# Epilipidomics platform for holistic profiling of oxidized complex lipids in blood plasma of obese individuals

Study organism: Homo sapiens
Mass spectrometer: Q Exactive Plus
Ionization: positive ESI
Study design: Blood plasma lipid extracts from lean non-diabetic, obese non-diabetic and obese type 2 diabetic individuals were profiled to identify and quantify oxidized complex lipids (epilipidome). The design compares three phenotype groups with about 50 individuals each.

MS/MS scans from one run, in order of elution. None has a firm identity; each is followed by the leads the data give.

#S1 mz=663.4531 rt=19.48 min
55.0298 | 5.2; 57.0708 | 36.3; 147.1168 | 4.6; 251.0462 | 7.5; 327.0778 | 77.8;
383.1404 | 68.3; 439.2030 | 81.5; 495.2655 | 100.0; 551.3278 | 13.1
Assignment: Ion formula C42H64O4P+; adduct and structure open.

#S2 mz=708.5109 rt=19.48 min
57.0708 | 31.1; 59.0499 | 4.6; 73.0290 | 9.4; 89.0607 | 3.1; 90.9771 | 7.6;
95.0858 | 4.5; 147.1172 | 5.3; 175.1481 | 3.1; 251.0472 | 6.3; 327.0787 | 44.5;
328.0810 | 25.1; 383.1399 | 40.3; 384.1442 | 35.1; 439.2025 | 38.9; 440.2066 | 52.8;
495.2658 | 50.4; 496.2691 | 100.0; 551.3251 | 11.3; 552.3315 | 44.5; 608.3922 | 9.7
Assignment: By mass alone: 73.0290 C3H5O2+.

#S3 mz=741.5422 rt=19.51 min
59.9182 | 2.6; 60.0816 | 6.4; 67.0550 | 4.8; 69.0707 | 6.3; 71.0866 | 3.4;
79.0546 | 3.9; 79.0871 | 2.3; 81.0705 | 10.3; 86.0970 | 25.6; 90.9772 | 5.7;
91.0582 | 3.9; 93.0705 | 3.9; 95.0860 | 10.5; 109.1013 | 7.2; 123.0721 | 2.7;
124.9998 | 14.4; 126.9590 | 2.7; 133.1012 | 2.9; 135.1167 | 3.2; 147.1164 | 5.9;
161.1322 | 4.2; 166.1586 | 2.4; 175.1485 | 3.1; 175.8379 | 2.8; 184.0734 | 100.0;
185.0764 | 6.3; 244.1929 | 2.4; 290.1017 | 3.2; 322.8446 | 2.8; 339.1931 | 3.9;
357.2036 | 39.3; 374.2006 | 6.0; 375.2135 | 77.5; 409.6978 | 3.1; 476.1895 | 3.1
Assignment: By mass alone: 109.1013 C8H13+, 95.0860 C7H11+, 86.0970 C5H12N+, 81.0705 C6H9+.

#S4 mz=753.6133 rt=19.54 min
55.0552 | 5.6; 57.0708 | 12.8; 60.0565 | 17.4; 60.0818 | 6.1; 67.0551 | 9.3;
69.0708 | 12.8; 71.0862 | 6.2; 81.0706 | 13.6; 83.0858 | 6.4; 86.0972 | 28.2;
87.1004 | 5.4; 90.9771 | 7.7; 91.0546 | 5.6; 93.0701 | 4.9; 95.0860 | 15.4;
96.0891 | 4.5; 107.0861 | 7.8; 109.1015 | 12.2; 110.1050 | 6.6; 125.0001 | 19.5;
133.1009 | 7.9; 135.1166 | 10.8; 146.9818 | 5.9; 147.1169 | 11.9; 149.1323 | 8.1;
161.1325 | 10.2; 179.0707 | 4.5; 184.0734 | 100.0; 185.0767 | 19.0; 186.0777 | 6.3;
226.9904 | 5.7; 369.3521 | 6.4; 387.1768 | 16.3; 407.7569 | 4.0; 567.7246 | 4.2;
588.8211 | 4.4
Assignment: By mass alone: 109.1015 C8H13+, 107.0861 C8H11+, 95.0860 C7H11+, 91.0546 C7H7+, 86.0972 C5H12N+, 83.0858 C6H11+, 81.0706 C6H9+, 71.0862 C5H11+.

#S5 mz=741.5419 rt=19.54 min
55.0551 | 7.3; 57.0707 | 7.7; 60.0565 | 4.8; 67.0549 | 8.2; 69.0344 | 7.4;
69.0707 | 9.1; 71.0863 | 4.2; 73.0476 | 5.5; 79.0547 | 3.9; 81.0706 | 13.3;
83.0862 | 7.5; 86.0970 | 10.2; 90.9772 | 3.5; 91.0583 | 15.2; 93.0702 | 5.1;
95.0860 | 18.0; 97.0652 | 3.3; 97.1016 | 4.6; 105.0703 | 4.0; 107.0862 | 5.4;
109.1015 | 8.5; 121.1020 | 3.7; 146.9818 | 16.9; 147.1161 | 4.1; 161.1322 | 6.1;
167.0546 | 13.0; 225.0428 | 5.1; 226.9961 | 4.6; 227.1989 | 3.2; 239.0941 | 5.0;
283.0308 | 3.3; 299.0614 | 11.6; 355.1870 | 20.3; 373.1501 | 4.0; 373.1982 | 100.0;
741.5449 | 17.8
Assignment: By mass alone: 109.1015 C8H13+, 107.0862 C8H11+, 95.0860 C7H11+, 93.0702 C7H9+, 86.0970 C5H12N+, 83.0862 C6H11+, 81.0706 C6H9+, 67.0549 C5H7+.

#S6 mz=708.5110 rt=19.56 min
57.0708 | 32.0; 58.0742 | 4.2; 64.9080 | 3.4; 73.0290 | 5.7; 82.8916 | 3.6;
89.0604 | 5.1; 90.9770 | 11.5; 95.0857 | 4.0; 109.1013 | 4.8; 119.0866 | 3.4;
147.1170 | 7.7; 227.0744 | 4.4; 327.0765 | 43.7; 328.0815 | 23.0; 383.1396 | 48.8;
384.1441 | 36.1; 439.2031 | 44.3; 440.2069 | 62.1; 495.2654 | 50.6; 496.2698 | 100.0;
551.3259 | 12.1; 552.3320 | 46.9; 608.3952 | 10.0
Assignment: By mass alone: 89.0604 C4H9O2+, 73.0290 C3H5O2+.

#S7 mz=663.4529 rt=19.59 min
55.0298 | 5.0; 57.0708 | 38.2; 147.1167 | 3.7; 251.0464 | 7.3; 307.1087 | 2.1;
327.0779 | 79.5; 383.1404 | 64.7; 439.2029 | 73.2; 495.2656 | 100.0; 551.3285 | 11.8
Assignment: Ion formula C42H64O4P+; adduct and structure open.

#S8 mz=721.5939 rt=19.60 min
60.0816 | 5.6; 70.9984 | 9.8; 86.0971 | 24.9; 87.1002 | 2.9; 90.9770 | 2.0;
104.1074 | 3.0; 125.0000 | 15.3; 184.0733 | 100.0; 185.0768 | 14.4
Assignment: Ion formula C40H83NO7P+; adduct and structure open. Likely class: Glycerophospholipids. The selected precursor is its M+1 isotope peak.

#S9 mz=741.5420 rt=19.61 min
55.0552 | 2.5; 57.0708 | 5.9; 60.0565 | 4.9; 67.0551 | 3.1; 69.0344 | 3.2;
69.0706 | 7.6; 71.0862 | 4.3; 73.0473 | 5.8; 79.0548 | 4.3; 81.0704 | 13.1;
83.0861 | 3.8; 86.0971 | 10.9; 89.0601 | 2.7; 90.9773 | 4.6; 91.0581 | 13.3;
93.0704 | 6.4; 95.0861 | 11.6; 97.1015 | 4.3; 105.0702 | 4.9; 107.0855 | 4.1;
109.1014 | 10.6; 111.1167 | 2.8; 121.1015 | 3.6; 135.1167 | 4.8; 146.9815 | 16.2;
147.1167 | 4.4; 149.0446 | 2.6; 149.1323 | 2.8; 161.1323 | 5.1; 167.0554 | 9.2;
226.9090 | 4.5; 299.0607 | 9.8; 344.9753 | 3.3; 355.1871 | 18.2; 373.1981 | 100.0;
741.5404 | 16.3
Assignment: By mass alone: 109.1014 C8H13+, 95.0861 C7H11+, 93.0704 C7H9+, 86.0971 C5H12N+, 81.0704 C6H9+, 69.0706 C5H9+. Ranked ion formulas (unconfirmed): C44H73N2O7+ (score 0.10, explains 64%).

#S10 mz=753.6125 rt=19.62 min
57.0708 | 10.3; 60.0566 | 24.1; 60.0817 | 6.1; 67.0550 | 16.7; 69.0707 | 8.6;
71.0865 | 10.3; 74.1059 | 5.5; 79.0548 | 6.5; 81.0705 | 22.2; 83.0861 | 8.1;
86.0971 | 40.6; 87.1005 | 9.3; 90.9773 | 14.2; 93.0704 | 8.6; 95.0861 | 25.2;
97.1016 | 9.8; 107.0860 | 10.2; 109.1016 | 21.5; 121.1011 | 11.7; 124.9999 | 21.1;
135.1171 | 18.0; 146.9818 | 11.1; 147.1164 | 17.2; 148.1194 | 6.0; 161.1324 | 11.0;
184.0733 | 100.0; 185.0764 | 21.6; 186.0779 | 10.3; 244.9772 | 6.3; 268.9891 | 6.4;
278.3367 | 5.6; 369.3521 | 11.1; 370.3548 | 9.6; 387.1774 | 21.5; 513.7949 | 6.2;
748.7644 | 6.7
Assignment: By mass alone: 109.1016 C8H13+, 107.0860 C8H11+, 97.1016 C7H13+, 95.0861 C7H11+, 93.0704 C7H9+, 86.0971 C5H12N+, 83.0861 C6H11+, 81.0705 C6H9+, 79.0548 C6H7+, 67.0550 C5H7+.

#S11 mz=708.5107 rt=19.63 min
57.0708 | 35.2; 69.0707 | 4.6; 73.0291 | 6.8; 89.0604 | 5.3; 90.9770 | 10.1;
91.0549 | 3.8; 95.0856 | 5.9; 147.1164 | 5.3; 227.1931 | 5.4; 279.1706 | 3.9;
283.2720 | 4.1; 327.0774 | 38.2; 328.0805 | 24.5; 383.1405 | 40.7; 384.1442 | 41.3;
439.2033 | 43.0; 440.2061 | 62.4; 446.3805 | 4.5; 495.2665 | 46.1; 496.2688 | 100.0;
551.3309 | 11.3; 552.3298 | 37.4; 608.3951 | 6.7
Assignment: By mass alone: 95.0856 C7H11+, 89.0604 C4H9O2+, 73.0291 C3H5O2+.

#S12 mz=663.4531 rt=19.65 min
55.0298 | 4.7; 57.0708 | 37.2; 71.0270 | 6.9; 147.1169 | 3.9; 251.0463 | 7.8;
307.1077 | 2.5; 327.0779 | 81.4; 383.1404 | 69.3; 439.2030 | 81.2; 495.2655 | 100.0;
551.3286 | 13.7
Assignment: Ion formula C42H64O4P+; adduct and structure open.

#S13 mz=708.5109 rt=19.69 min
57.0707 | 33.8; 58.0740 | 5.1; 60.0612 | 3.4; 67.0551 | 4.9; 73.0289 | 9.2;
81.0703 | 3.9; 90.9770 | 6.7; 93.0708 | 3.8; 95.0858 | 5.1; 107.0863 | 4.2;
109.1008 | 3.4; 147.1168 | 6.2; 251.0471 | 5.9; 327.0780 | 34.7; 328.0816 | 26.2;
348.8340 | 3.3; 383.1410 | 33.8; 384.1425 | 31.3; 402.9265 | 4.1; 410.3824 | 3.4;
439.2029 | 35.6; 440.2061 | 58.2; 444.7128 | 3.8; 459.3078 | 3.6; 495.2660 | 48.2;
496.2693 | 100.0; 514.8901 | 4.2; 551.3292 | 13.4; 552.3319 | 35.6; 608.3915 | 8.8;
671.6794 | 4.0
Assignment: By mass alone: 95.0858 C7H11+, 73.0289 C3H5O2+.

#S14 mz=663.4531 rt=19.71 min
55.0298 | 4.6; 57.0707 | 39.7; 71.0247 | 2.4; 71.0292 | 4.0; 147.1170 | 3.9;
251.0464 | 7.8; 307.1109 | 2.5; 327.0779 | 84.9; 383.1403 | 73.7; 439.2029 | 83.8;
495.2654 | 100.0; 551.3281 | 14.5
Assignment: Ion formula C42H64O4P+; adduct and structure open.

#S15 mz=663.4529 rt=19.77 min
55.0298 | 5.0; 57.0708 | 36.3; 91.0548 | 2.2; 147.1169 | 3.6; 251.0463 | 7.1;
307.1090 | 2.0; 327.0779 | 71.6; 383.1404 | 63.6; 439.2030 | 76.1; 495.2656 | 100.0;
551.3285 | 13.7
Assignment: Ion formula C42H64O4P+; adduct and structure open.

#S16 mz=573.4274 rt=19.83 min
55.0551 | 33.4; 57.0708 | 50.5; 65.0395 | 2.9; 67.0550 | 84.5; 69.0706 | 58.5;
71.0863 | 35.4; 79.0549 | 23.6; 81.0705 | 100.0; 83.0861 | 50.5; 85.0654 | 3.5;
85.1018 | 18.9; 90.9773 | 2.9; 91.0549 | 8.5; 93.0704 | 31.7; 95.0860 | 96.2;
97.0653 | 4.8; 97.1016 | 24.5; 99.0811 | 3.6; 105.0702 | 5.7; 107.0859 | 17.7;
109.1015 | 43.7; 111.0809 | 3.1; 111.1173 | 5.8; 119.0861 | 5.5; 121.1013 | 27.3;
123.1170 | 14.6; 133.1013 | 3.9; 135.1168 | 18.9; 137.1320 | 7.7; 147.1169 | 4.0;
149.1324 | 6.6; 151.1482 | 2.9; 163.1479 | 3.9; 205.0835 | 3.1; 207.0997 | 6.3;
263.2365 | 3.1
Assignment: By mass alone: 119.0861 C9H11+, 111.1173 C8H15+, 109.1015 C8H13+, 107.0859 C8H11+, 105.0702 C8H9+, 97.1016 C7H13+, 95.0860 C7H11+, 93.0704 C7H9+, 91.0549 C7H7+, 85.1018 C6H13+, 83.0861 C6H11+, 81.0705 C6H9+, 79.0549 C6H7+, 71.0863 C5H11+.
